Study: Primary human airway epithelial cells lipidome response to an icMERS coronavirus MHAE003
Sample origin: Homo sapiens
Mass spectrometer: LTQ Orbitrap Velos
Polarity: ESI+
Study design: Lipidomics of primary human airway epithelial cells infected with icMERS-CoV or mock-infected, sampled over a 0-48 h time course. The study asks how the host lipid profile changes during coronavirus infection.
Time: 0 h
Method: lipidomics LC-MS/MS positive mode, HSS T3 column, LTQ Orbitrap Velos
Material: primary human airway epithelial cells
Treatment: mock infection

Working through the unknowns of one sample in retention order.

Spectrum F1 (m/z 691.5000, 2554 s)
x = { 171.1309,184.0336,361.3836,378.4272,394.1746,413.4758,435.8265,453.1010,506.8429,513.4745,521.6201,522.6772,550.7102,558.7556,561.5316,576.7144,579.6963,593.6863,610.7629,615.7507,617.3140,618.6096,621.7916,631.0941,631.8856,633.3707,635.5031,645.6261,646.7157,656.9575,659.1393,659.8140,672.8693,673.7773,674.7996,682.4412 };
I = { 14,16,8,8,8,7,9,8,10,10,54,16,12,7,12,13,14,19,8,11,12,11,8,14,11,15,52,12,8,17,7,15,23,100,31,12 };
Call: Reads as inorganic or metal-containing ion. Estimated probability 0.65.

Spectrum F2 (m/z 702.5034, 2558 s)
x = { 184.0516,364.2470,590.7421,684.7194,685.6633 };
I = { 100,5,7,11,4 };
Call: A weak lead: PC 30:2, C38H72NO8P, [M+H]+. Estimated probability 0.51.
Peak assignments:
364.2470 = C21H34NO4+

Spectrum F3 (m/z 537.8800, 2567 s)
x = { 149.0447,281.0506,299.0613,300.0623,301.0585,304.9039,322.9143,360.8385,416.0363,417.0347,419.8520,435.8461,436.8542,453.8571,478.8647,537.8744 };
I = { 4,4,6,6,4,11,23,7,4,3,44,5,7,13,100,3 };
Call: Reads as inorganic or metal-containing ion. Estimated probability 0.80.
